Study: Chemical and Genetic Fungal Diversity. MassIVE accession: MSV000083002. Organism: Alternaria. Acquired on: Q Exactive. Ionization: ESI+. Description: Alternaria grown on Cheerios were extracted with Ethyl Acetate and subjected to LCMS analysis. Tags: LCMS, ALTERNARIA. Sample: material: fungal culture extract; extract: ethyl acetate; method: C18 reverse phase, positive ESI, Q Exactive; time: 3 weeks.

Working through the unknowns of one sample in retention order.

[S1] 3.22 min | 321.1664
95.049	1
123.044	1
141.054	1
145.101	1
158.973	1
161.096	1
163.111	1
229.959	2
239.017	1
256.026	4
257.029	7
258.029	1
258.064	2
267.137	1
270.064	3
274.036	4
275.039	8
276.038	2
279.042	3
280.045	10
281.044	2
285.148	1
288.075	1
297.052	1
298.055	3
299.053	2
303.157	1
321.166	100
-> Tentative composition C16H26NaO5+. This scan alone may not settle the call.

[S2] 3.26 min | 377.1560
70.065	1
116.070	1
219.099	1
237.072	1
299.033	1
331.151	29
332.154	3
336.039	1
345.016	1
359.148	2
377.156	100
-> Likely formula C18H26O7 ([M+Na]+, ion C18H26NaO7+).

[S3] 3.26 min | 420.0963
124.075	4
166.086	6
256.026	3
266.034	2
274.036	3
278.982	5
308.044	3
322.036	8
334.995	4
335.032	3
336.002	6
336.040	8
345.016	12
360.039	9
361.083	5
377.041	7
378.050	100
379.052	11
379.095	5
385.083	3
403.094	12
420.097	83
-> Probably not a sample metabolite as such: iron adduct ion, FeC18H24N2O6+.

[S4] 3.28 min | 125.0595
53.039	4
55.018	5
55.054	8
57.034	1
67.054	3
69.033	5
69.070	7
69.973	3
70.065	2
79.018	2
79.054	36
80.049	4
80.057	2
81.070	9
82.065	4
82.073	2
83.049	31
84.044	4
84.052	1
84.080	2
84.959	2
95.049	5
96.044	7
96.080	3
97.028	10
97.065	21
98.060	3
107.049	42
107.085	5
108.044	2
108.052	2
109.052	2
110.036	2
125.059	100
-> Likely formula C7H8O2 ([M+H]+, ion C7H9O2+).

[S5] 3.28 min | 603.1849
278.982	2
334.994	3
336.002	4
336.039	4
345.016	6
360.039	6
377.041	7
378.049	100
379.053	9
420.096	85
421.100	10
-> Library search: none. Ranked ion formulas (unconfirmed): C31H33ClN2NaO7+ 0.14.

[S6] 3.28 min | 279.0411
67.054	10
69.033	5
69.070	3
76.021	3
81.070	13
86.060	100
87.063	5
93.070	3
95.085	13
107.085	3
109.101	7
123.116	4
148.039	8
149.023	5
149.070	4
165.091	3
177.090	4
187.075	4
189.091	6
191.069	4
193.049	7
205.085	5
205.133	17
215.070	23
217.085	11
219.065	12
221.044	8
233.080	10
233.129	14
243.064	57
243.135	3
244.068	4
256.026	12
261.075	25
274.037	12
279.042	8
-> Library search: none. Formula: undetermined. Neutral losses: HCl to 243.064. Small ions: 81.070 C6H9+, 69.033 C4H5O+, 67.054 C5H7+.

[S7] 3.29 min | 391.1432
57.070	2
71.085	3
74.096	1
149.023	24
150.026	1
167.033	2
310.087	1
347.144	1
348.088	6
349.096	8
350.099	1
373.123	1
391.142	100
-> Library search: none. Formula: undetermined. Neutral losses: C3H6 to 349.096. Small ions: 74.096 C4H12N+, 71.085 C5H11+, 57.070 C4H9+.

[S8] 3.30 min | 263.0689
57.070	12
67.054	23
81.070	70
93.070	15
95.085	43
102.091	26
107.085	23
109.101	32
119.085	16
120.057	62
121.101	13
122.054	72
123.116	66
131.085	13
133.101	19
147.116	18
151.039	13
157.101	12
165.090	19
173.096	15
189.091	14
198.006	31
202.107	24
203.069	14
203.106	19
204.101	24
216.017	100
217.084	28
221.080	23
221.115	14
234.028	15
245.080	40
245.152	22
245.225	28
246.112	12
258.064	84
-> Tentative composition C9H15N2O5S+. The call may need more than this one scan.
